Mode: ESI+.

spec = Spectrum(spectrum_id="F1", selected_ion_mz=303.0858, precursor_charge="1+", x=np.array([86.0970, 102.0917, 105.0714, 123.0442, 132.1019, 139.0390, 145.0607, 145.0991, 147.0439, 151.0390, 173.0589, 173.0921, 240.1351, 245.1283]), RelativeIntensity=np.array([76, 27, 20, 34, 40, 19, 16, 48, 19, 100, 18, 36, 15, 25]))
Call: By mass alone: 173.0921 C7H13N2O3+, 145.0607 C5H9N2O3+, 139.0390 C7H7O3+, 132.1019 C6H14NO2+, 123.0442 C7H7O2+, 102.0917 C5H12NO+, 86.0970 C5H12N+. Often a marker: 86.0970 (leucine or isoleucine immonium); isomers are possible. Formula: undetermined. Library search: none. Elutes at 60 s.

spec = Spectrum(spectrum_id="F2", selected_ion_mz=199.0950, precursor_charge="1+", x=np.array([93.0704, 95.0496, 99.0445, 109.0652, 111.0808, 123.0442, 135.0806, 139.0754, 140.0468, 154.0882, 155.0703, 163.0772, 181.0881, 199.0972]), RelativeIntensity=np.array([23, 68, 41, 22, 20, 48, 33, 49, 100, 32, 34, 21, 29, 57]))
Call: By mass alone: 155.0703 C8H11O3+, 135.0806 C9H11O+, 123.0442 C7H7O2+, 111.0808 C7H11O+, 109.0652 C7H9O+, 99.0445 C5H7O2+, 95.0496 C6H7O+, 93.0704 C7H9+. Formula: undetermined. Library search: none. Elutes at 47 s.

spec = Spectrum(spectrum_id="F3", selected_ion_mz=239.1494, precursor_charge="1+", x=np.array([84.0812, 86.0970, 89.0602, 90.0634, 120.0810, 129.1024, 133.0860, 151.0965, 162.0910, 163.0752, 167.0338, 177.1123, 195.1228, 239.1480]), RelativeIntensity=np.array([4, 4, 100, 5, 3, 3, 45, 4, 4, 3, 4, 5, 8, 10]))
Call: [M+H]+ of C10H22O6, probably pentaethylene glycol, OCCOCCOCCOCCOCCO. Likely class: Organooxygen compounds. (p = 0.77). Elutes at 49 s.
Possible structures for C10H22O6 [M+H]+ (probability): pentaethylene glycol, OCCOCCOCCOCCOCCO: 0.77; something else: 0.23
Peak formulas, by exact mass: 89.0602 = C4H9O2+ (*CCOCCO); 133.0860 = C6H13O3+ (*CCOCCOCCO); 151.0965 = C6H15O4+ (*OCCOCCOCCO); 177.1123 = C8H17O4+ (*CCOCCOCCOCCO); 195.1228 = C8H19O5+ (C2H4O lost); 239.1480 = C10H23O6+ precursor

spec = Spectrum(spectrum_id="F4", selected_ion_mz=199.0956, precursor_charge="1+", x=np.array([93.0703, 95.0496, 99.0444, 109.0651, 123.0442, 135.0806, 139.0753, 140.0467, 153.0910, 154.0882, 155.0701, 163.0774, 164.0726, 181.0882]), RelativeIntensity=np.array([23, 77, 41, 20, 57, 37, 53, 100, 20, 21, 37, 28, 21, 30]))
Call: Likely formula C10H14O4 ([M+H]+, ion C10H15O4+). This scan alone may not settle the call. (p = 0.81). Elutes at 53 s.
Peak formulas, by exact mass: 93.0703 = C7H9+; 95.0496 = C6H7O+; 99.0444 = C5H7O2+; 109.0651 = C7H9O+ (C3H6O3 lost); 123.0442 = C7H7O2+ (C3H8O2 lost); 135.0806 = C9H11O+ (CH2O2 + H2O lost); 139.0753 = C8H11O2+ (C2H4O2 lost); 140.0467 = C7H8O3+•; 153.0910 = C9H13O2+ (CH2O2 lost); 155.0701 = C8H11O3+ (C2H4O lost)

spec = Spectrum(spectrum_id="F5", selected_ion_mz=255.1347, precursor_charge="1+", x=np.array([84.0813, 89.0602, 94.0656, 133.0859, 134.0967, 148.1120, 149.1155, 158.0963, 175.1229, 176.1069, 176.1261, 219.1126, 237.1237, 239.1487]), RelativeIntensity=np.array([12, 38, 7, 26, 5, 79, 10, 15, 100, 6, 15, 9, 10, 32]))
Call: Tentatively pyrraline, NC(CCCCn1c(C=O)ccc1CO)C(=O)O (C12H18N2O4, [M+H]+). Likely class: Carboxylic acids and derivatives. (p = 0.54). Elutes at 54 s.
Possible structures for C12H18N2O4 [M+H]+ (probability): pyrraline, NC(CCCCn1c(C=O)ccc1CO)C(=O)O: 0.54; something else: 0.46
Peak formulas, by exact mass: 84.0813 = C5H10N+; 89.0602 = C4H9O2+; 94.0656 = C6H8N+; 133.0859 = C6H13O3+; 134.0967 = C9H12N+; 148.1120 = C10H14N+; 158.0963 = C11H12N+ (CH7NO4 lost); 175.1229 = C11H15N2+ (CH4O4 lost); 176.1069 = C11H14NO+ (CH5NO3 lost); 219.1126 = C12H15N2O2+ (2 H2O lost); 237.1237 = C12H17N2O3+ (H2O lost)

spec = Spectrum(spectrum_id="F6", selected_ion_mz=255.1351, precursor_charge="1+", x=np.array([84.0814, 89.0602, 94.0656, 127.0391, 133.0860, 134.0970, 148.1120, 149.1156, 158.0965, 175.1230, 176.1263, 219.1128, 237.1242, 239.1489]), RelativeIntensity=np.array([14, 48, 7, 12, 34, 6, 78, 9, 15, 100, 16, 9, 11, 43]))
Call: Tentatively pyrraline, NC(CCCCn1c(C=O)ccc1CO)C(=O)O (C12H18N2O4, [M+H]+). (p = 0.53). Elutes at 48 s.
Possible structures for C12H18N2O4 [M+H]+ (probability): pyrraline, NC(CCCCn1c(C=O)ccc1CO)C(=O)O: 0.53; something else: 0.47
Peak formulas, by exact mass: 84.0814 = C5H10N+; 89.0602 = C4H9O2+; 94.0656 = C6H8N+; 127.0391 = C6H7O3+; 133.0860 = C6H13O3+; 134.0970 = C9H12N+; 148.1120 = C10H14N+; 158.0965 = C11H12N+ (CH7NO4 lost); 175.1230 = C11H15N2+ (CH4O4 lost); 219.1128 = C12H15N2O2+ (2 H2O lost); 237.1242 = C12H17N2O3+ (H2O lost)

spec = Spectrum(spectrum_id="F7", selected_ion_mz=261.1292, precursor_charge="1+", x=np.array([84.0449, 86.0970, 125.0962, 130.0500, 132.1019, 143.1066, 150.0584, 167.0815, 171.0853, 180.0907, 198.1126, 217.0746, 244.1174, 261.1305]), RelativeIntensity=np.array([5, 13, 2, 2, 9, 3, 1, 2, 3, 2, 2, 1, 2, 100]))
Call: By mass alone: 125.0962 C8H13O+, 86.0970 C5H12N+, 84.0449 C4H6NO+. Often a marker: 86.0970 (leucine or isoleucine immonium), 84.0449 (glutamate or glutamine fragment); isomers are possible. Formula: undetermined. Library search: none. Elutes at 58 s.

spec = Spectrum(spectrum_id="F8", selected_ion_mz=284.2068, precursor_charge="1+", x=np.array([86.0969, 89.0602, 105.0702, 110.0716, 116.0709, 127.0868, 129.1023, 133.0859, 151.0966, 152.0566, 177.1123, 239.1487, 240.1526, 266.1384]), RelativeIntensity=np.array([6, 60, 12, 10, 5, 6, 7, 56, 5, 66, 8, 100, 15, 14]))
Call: Tentative composition C12H30NO6+. (p = 0.58). Elutes at 55 s.
Possible structures for C12H26O6 [M+NH4]+ (probability): 3,6,9,12,15-Pentaoxaheptadecan-1-ol, CCOCCOCCOCCOCCOCCO: 0.26; something else: 0.74
Peak formulas, by exact mass: 89.0602 = C4H9O2+; 105.0702 = C8H9+; 133.0859 = C6H13O3+; 151.0966 = C6H15O4+; 239.1487 = C10H23O6+ (C2H7N lost)

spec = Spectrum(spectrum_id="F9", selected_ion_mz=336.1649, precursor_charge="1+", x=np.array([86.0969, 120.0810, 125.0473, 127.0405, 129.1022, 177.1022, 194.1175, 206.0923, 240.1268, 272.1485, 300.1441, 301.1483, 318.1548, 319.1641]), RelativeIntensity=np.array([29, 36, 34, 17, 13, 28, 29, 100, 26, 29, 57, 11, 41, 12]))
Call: Likely formula C14H25NO8 ([M+H]+, ion C14H26NO8+). (p = 0.78). Elutes at 56 s.
Peak formulas, by exact mass: 86.0969 = C5H12N+; 120.0810 = C8H10N+; 125.0473 = C6H7NO2+•; 194.1175 = C11H16NO2+; 272.1485 = C13H22NO5+ (CH2O2 + H2O lost); 300.1441 = C14H22NO6+ (2 H2O lost); 318.1548 = C14H24NO7+ (H2O lost)

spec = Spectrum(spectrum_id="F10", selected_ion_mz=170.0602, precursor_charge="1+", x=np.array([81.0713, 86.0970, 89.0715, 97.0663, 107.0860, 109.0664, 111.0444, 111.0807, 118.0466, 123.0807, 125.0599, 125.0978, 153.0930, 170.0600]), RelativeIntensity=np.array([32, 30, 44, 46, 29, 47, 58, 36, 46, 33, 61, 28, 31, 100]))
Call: The ion is C11H8NO+. This ion alone may not settle the call. Some main peaks are unassigned, so the spectrum may be mixed. Elutes at 62 s.

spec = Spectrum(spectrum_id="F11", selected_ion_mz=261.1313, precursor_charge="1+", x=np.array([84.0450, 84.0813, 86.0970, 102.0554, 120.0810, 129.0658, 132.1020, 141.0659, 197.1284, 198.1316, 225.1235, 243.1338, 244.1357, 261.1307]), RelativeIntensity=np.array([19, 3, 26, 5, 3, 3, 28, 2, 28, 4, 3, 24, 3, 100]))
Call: By mass alone: 141.0659 C6H9N2O2+, 132.1020 C6H14NO2+, 129.0658 C5H9N2O2+, 120.0810 C8H10N+, 102.0554 C4H8NO2+, 86.0970 C5H12N+, 84.0813 C5H10N+, 84.0450 C4H6NO+. Often a marker: 86.0970 (leucine or isoleucine immonium), 84.0450 (glutamate or glutamine fragment); isomers are possible. Formula: undetermined. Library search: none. Elutes at 46 s.

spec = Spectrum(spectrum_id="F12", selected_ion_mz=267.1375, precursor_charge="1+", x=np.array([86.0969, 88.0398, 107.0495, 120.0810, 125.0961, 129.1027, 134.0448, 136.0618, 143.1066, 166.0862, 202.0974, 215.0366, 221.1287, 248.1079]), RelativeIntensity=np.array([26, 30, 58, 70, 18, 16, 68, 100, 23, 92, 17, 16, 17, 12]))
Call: By mass alone: 136.0618 C5H6N5+, 129.1027 C6H13N2O+, 125.0961 C8H13O+, 120.0810 C8H10N+, 107.0495 C7H7O+, 88.0398 C3H6NO2+, 86.0969 C5H12N+. Often a marker: 136.0618 (protonated adenine), 120.0810 (phenylalanine immonium), 86.0969 (leucine or isoleucine immonium); isomers are possible. Formula: undetermined. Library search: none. Elutes at 59 s.

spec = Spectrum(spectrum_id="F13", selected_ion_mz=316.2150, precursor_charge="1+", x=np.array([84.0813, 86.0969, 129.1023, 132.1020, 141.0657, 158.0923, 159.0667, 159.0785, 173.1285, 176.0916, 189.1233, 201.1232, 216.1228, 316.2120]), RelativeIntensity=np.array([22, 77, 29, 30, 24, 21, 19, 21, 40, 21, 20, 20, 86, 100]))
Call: By mass alone: 159.0667 C8H7N4+, 129.1023 C6H13N2O+, 86.0969 C5H12N+, 84.0813 C5H10N+. Often a marker: 86.0969 (leucine or isoleucine immonium), 84.0813 (lysine or pipecolate immonium); isomers are possible. Formula: undetermined. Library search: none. Elutes at 53 s.

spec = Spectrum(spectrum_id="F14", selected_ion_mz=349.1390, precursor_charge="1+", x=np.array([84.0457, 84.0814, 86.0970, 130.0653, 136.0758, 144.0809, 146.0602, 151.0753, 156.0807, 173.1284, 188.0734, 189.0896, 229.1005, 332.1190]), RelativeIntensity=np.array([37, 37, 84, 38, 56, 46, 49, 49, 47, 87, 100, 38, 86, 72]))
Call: Likely formula C17H20N2O6 ([M+H]+, ion C17H21N2O6+). (p = 0.77). Elutes at 57 s.
Possible structures for C17H20N2O6 [M+H]+ (probability): O=C(O)CCCC(NC(Cc1c[nH]c2ccccc12)C(=O)O)C(=O)O: 0.30; CC(=O)OC(C)C(NC(Cc1c[nH]c2ccccc12)C(=O)O)C(=O)O: 0.04; something else: 0.66
Peak formulas, by exact mass: 84.0814 = C5H10N+; 86.0970 = C5H12N+; 130.0653 = C9H8N+; 136.0758 = C8H10NO+; 144.0809 = C10H10N+; 146.0602 = C9H8NO+; 151.0753 = C9H11O2+; 156.0807 = C11H10N+

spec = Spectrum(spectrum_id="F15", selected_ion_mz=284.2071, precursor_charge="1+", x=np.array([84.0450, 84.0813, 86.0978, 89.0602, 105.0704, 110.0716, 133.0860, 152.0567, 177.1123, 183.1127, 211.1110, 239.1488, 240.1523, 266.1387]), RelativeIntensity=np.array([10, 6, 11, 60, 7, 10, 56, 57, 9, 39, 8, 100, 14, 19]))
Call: Tentative composition C12H30NO6+. (p = 0.58). Elutes at 49 s.
Possible structures for C12H26O6 [M+NH4]+ (probability): 3,6,9,12,15-Pentaoxaheptadecan-1-ol, CCOCCOCCOCCOCCOCCO: 0.26; something else: 0.74
Peak formulas, by exact mass: 89.0602 = C4H9O2+; 105.0704 = C8H9+; 133.0860 = C6H13O3+; 239.1488 = C10H23O6+ (C2H7N lost)

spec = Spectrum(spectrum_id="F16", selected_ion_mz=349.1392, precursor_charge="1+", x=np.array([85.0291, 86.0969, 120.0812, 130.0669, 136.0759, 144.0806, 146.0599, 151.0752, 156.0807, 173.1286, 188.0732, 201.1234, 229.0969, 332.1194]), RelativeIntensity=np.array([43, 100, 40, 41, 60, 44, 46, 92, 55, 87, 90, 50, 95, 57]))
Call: Likely formula C17H20N2O6 ([M+H]+, ion C17H21N2O6+). (p = 0.76). Elutes at 62 s.
Possible structures for C17H20N2O6 [M+H]+ (probability): O=C(O)CCCC(NC(Cc1c[nH]c2ccccc12)C(=O)O)C(=O)O: 0.30; CC(=O)OC(C)C(NC(Cc1c[nH]c2ccccc12)C(=O)O)C(=O)O: 0.04; something else: 0.66
Peak formulas, by exact mass: 85.0291 = C4H5O2+; 86.0969 = C5H12N+; 120.0812 = C8H10N+; 136.0759 = C8H10NO+; 144.0806 = C10H10N+; 146.0599 = C9H8NO+; 151.0752 = C9H11O2+; 156.0807 = C11H10N+; 201.1234 = C9H17N2O3+; 229.0969 = C13H13N2O2+

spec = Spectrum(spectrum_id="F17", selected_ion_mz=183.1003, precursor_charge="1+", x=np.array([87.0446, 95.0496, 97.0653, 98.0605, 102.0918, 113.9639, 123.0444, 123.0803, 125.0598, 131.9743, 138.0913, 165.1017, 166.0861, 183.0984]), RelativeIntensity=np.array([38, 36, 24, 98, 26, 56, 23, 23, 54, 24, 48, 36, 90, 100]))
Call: Mass differences fit C2H4O2 to 123.0803. By mass alone: 125.0598 C7H9O2+, 123.0444 C7H7O2+, 102.0918 C5H12NO+, 97.0653 C6H9O+, 95.0496 C6H7O+, 87.0446 C4H7O2+. Formula: undetermined. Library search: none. Elutes at 49 s.

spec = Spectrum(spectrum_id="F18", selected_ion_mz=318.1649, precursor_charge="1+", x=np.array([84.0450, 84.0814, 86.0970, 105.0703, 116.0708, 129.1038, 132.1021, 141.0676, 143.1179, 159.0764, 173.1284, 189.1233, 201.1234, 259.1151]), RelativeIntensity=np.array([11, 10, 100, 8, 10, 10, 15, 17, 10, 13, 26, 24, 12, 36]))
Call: Likely formula C13H23N3O6 ([M+H]+, ion C13H24N3O6+). This scan alone may not settle the call. (p = 0.82). Elutes at 48 s.
Peak formulas, by exact mass: 84.0450 = C4H6NO+; 84.0814 = C5H10N+; 86.0970 = C5H12N+; 105.0703 = C8H9+; 116.0708 = C5H10NO2+; 132.1021 = C6H14NO2+; 143.1179 = C7H15N2O+; 159.0764 = C6H11N2O3+; 173.1284 = C8H17N2O2+; 189.1233 = C8H17N2O3+; 201.1234 = C9H17N2O3+

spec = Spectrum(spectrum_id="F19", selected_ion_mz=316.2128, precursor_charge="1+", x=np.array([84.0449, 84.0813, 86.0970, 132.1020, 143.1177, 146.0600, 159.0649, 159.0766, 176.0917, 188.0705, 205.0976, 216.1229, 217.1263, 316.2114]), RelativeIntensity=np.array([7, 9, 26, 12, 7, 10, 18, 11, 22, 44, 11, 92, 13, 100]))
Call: Likely formula C16H29NO5 ([M+H]+, ion C16H30NO5+). This scan alone may not settle the call. (p = 0.74). Elutes at 64 s.
Possible structures for C16H29NO5 [M+H]+ (probability): COC(=O)CCC(=O)OCCN1C(C)(C)CC(O)CC1(C)C: 0.28; C=C(CC(=O)OC)OOCCN1C(C)(C)CC(O)CC1(C)C: 0.15; something else: 0.57
Peak formulas, by exact mass: 84.0449 = C4H6NO+; 84.0813 = C5H10N+; 86.0970 = C5H12N+; 132.1020 = C6H14NO2+; 146.0600 = C9H8NO+; 159.0649 = C7H11O4+; 176.0917 = C7H14NO4+; 216.1229 = C10H18NO4+; 316.2114 = C16H30NO5+ precursor

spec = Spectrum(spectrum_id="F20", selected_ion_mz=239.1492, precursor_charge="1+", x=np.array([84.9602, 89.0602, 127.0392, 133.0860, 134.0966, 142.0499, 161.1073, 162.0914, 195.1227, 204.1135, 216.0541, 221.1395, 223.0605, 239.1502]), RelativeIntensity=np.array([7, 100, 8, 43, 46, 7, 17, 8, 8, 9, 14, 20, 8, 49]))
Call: Likely pentaethylene glycol, OCCOCCOCCOCCOCCO or a close isomer (C10H22O6, [M+H]+). (p = 0.71). Elutes at 67 s.
Possible structures for C10H22O6 [M+H]+ (probability): pentaethylene glycol, OCCOCCOCCOCCOCCO: 0.43; 4-[2-[2-(2-hydroxyethoxy)ethoxy]ethoxy]butane-1,3-diol, OCCOCCOCCOCC(O)CCO: 0.07; something else: 0.50
Peak formulas, by exact mass: 89.0602 = C4H9O2+; 127.0392 = C6H7O3+; 133.0860 = C6H13O3+; 195.1227 = C8H19O5+ (C2H4O lost); 221.1395 = C10H21O5+ (H2O lost); 239.1502 = C10H23O6+ precursor

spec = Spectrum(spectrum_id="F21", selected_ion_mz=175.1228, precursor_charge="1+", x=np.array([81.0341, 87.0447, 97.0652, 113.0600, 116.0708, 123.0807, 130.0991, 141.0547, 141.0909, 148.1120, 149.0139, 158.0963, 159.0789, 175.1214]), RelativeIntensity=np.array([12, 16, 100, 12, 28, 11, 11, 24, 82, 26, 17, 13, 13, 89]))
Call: Mass differences fit NH3 to 158.0963, HCN to 148.1120. By mass alone: 158.0963 C11H12N+, 148.1120 C10H14N+. Formula: undetermined. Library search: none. Elutes at 50 s.

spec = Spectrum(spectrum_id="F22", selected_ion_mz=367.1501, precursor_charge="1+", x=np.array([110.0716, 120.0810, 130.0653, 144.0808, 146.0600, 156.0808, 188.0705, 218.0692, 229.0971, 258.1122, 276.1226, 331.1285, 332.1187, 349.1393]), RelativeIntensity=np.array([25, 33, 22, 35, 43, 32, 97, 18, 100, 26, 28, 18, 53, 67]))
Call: Likely 1-beta-D-Glucopyranosyl-L-tryptophan, NC(Cc1cn(C2OC(CO)C(O)C(O)C2O)c2ccccc12)C(=O)O or a close isomer (C17H22N2O7, [M+H]+). (p = 0.83). Elutes at 46 s.
Possible structures for C17H22N2O7 [M+H]+ (probability): Tryptophan 2-C-mannoside, NC(Cc1c(C2OC(CO)C(O)C(O)C2O)[nH]c2ccccc12)C(=O)O: 0.30; 1-beta-D-Glucopyranosyl-L-tryptophan, NC(Cc1cn(C2OC(CO)C(O)C(O)C2O)c2ccccc12)C(=O)O: 0.22; O=C(O)C1Cc2c([nH]c3ccccc23)C(C(O)C(O)C(O)C(O)CO)N1: 0.03; something else: 0.45
Peak formulas, by exact mass: 120.0810 = C8H10N+; 130.0653 = C9H8N+; 144.0808 = C10H10N+; 146.0600 = C9H8NO+; 156.0808 = C11H10N+; 188.0705 = C11H10NO2+; 218.0692 = C11H10N2O3+•; 229.0971 = C13H13N2O2+; 258.1122 = C15H16NO3+; 276.1226 = C15H18NO4+ (C2H5NO3 lost); 331.1285 = C17H19N2O5+ (2 H2O lost); 349.1393 = C17H21N2O6+ (H2O lost)

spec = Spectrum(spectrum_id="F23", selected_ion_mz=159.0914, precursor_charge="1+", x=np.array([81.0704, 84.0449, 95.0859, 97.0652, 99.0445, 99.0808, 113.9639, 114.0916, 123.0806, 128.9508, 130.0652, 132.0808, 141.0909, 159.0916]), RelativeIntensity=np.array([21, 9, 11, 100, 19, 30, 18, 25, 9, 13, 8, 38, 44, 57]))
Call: The ion is C10H11N2+. This scan alone may not settle the call. Some main peaks are unassigned, so the spectrum may be mixed. Elutes at 65 s.

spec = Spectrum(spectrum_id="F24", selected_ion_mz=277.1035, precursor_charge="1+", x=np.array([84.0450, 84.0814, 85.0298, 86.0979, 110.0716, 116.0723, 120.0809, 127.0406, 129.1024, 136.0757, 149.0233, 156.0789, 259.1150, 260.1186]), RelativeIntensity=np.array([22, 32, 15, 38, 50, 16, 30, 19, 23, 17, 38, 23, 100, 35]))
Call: By mass alone: 129.1024 C6H13N2O+, 84.0814 C5H10N+, 84.0450 C4H6NO+. Often a marker: 84.0814 (lysine or pipecolate immonium), 84.0450 (glutamate or glutamine fragment); isomers are possible. Formula: undetermined. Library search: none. Elutes at 59 s.

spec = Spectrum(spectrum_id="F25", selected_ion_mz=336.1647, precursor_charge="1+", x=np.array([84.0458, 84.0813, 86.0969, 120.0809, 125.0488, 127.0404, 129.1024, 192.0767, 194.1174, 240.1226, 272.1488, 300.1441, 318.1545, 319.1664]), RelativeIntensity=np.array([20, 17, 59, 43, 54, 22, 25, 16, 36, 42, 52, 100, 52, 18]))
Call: Likely formula C14H25NO8 ([M+H]+, ion C14H26NO8+). (p = 0.77). Elutes at 63 s.
Peak formulas, by exact mass: 84.0813 = C5H10N+; 86.0969 = C5H12N+; 120.0809 = C8H10N+; 194.1174 = C11H16NO2+; 240.1226 = C12H18NO4+ (C2H8O4 lost); 272.1488 = C13H22NO5+ (CH2O2 + H2O lost); 300.1441 = C14H22NO6+ (2 H2O lost); 318.1545 = C14H24NO7+ (H2O lost)

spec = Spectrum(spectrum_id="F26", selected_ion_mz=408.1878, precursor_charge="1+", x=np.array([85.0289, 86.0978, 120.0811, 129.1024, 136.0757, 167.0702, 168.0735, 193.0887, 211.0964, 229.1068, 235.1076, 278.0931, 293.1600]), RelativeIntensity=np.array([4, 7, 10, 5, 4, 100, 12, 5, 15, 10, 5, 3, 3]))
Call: Tentatively COc1cc(CC(O)CO)cc(OC)c1OC1OC(CO)C(O)C(O)C1O or a related isomer (C17H26O10, [M+NH4]+). (p = 0.50). Elutes at 52 s.
Possible structures for C17H26O10 [M+NH4]+ (probability): COc1cc(CC(O)CO)cc(OC)c1OC1OC(CO)C(O)C(O)C1O: 0.50; Todatriol glucoside, COc1cc(CC(O)COC2OC(CO)C(O)C(O)C2O)cc(O)c1OC: 0.10; COc1cc(CC(O)COC2OC(CO)C(O)C(O)C2O)cc(OC)c1O: 0.06; something else: 0.34
Peak formulas, by exact mass: 167.0702 = C9H11O3+; 211.0964 = C11H15O4+; 229.1068 = C11H17O5+

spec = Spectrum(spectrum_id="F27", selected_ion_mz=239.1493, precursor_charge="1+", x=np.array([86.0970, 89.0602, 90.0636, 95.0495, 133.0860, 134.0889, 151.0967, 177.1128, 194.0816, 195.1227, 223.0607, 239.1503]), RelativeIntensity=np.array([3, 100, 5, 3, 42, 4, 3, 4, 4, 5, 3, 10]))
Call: [M+H]+ of C10H22O6, probably pentaethylene glycol, OCCOCCOCCOCCOCCO. (p = 0.77). Elutes at 55 s.
Possible structures for C10H22O6 [M+H]+ (probability): pentaethylene glycol, OCCOCCOCCOCCOCCO: 0.77; something else: 0.23
Peak formulas, by exact mass: 89.0602 = C4H9O2+ (*CCOCCO); 133.0860 = C6H13O3+ (*CCOCCOCCO); 195.1227 = C8H19O5+ (C2H4O lost); 239.1503 = C10H23O6+ precursor

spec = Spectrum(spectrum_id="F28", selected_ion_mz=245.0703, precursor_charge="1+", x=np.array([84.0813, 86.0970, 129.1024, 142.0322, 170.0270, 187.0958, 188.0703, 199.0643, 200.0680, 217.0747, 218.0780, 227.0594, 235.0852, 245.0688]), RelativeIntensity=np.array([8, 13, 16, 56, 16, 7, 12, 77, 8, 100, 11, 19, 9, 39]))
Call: Likely metal adduct ion. (p = 0.85). Elutes at 61 s.

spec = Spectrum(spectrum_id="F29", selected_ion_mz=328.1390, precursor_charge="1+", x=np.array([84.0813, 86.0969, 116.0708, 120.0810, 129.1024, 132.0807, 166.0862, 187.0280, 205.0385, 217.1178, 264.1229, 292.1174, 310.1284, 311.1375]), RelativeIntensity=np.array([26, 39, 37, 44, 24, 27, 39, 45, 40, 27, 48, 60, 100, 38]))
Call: Likely formula C15H21NO7 ([M+H]+, ion C15H22NO7+). (p = 0.76). Elutes at 58 s.
Peak formulas, by exact mass: 84.0813 = C5H10N+; 86.0969 = C5H12N+; 116.0708 = C5H10NO2+; 120.0810 = C8H10N+; 132.0807 = C9H10N+; 166.0862 = C9H12NO2+; 264.1229 = C14H18NO4+ (CH2O2 + H2O lost); 292.1174 = C15H18NO5+ (2 H2O lost); 310.1284 = C15H20NO6+ (H2O lost); 311.1375 = C15H21NO6+•

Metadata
Listed for the study as a whole: Homo sapiens, environmental samples
Acquired on: Orbitrap (Q-Exactive)
Preparation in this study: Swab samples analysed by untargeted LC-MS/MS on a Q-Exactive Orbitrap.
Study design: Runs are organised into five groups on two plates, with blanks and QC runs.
Material: swab
